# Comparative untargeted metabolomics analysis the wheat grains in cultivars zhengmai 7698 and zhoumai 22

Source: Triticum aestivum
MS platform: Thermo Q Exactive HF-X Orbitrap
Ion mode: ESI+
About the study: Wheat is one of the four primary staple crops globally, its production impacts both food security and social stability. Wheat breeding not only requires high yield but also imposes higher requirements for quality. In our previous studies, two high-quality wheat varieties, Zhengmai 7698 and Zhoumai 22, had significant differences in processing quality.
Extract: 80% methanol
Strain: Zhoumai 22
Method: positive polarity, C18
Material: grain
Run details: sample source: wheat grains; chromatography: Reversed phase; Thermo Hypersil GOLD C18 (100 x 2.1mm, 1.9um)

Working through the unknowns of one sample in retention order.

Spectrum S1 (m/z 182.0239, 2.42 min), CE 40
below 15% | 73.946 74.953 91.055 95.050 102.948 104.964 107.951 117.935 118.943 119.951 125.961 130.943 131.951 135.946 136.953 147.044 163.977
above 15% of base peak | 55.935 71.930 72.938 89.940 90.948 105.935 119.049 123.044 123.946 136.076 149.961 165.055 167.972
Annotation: Reads as inorganic or metal-containing ion. Confidence 0.80. The spectrum may be mixed.

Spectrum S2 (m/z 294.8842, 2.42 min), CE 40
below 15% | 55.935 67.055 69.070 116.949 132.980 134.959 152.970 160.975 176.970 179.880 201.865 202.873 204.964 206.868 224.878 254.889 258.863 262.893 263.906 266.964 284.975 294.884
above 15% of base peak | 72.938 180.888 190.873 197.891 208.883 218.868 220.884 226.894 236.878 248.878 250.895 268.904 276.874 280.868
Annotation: Reads as inorganic or metal-containing ion. Confidence 0.80. The spectrum may be mixed.

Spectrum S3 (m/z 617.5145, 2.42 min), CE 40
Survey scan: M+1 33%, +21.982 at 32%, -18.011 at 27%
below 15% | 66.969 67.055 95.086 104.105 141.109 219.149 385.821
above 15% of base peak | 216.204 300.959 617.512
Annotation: Tentative composition C39H69O5+. Much of the strong signal is not assigned to this ion.

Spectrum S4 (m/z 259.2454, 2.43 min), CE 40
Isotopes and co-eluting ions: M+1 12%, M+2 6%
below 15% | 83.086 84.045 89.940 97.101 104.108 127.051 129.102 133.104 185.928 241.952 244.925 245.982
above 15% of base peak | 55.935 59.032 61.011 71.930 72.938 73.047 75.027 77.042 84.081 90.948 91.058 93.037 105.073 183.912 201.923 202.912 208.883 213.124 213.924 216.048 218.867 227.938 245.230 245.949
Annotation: No formula scored well. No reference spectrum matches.

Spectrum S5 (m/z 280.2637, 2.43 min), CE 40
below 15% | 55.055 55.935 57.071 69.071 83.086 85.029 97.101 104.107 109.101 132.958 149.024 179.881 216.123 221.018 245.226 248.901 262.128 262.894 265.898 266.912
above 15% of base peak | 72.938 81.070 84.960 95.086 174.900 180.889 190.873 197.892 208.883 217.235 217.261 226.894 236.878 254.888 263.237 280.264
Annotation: Low-mass fragments fit 109.101 C8H13+, 104.107 C5H14NO+, 97.101 C7H13+, 95.086 C7H11+, 83.086 C6H11+, 81.070 C6H9+, 69.071 C5H9+, 57.071 C4H9+, 55.055 C4H7+. No formula scored well. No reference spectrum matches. The spectrum may be mixed.

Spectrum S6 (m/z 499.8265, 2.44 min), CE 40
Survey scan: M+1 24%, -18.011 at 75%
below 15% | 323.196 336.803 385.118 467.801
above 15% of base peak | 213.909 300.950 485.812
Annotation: Reads as inorganic or metal-containing ion. Confidence 0.80.

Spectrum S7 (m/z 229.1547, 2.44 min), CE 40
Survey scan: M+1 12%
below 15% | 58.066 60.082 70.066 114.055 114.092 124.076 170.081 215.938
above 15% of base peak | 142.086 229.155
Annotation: Likely Tmap, CC(C(=O)N1CCCC1C(=O)[O-])[N+](C)(C)C (C11H21N2O3, [M]+). Likely class: Carboxylic acids and derivatives. Confidence 0.71.
Peaks: 58.066 C3H8N+; 60.082 C3H10N+ protonated trimethylamine; 70.066 C4H8N+ pyrrolinium (proline/pyrrolidine immonium); 114.055 C5H8NO2+; 114.092 C6H12NO+; 124.076 C7H10NO+; 142.086 C7H12NO2+ loss of C4H9NO; 170.081 C8H12NO3+ loss of C3H9N; 229.155 precursor
Ranked candidates for C11H20N2O3 [M]+: Tmap, CC(C(=O)N1CCCC1C(=O)[O-])[N+](C)(C)C (71%); none of these (29%)

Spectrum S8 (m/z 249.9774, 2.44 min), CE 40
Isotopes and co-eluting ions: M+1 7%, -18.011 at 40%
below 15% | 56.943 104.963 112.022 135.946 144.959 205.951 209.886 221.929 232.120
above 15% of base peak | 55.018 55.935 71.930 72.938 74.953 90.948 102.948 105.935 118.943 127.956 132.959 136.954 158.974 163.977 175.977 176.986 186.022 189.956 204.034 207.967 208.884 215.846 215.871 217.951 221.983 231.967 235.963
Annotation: Reads as inorganic or metal-containing ion. Confidence 0.80.

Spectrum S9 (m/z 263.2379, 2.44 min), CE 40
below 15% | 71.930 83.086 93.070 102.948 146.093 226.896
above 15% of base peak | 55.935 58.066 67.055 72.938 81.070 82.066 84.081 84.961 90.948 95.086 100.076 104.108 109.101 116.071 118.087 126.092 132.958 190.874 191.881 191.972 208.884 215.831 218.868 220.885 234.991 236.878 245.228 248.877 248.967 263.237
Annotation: Low-mass fragments fit 109.101 C8H13+, 95.086 C7H11+, 93.070 C7H9+, 83.086 C6H11+, 81.070 C6H9+, 67.055 C5H7+, 58.066 C3H8N+. No formula scored well. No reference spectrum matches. The spectrum may be mixed.

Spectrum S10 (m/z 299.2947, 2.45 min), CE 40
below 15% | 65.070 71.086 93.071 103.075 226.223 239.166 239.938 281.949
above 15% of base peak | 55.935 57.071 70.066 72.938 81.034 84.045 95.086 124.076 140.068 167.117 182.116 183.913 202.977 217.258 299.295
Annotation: Low-mass fragments fit 103.075 C5H11O2+, 95.086 C7H11+, 93.071 C7H9+, 84.045 C4H6NO+, 81.034 C5H5O+, 71.086 C5H11+, 70.066 C4H8N+, 57.071 C4H9+. Often a marker: 84.045 (glutamate or glutamine fragment), 70.066 (proline immonium); isomers are possible. No formula scored well. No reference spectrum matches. The spectrum may be mixed.

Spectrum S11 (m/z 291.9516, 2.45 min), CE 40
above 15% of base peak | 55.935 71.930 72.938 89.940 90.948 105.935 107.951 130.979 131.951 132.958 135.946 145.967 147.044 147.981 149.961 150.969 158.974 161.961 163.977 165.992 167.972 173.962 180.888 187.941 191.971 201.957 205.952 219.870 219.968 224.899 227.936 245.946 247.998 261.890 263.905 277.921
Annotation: Reads as inorganic or metal-containing ion. Confidence 0.80.

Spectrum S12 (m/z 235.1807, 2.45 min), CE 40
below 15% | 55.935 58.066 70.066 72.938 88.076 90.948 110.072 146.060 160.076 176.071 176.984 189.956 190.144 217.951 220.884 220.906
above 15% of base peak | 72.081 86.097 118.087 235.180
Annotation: Ion C14H23N2O+, likely [M+H]+ of C14H22N2O; structure open. Likely class: Carboxylic acids and derivatives. Confidence 0.89. The spectrum may be mixed.
Peaks: 58.066 C3H8N+; 70.066 C4H8N+; 72.081 C4H10N+; 86.097 C5H12N+; 88.076 C4H10NO+; 235.180 precursor

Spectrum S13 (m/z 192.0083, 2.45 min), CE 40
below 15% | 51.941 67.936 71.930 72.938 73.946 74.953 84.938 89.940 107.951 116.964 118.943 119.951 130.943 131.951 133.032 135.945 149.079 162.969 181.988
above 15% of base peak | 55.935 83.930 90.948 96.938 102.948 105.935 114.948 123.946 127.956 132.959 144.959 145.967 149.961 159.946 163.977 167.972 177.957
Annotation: Reads as inorganic or metal-containing ion. Confidence 0.80. The spectrum may be mixed.

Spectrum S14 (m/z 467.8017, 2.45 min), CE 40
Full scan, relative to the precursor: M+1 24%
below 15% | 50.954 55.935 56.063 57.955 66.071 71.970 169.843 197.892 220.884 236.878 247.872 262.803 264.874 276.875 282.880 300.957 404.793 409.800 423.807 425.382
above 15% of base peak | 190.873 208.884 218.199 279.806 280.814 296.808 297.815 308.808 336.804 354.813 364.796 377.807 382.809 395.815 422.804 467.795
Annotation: Reads as inorganic or metal-containing ion. Confidence 0.80.

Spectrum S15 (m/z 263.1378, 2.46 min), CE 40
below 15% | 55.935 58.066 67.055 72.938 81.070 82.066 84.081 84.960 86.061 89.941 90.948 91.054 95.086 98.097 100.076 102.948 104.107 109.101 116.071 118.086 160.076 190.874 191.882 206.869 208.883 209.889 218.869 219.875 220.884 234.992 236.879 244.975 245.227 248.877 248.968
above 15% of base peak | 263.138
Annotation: The ion is C12H20N2NaO3+. Another ion of the same compound would help confirm this. The spectrum may be mixed.

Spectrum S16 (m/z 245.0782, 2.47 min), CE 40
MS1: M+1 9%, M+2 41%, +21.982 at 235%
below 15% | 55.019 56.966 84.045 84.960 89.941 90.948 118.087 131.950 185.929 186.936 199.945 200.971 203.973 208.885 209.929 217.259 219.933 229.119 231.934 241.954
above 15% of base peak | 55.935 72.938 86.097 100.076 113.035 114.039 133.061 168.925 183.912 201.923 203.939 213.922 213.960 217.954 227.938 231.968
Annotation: Low-mass fragments fit 118.087 C5H12NO2+, 113.035 C4H5N2O2+, 100.076 C5H10NO+, 86.097 C5H12N+, 84.045 C4H6NO+. Often a marker: 86.097 (leucine or isoleucine immonium); isomers are possible. No formula scored well. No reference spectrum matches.
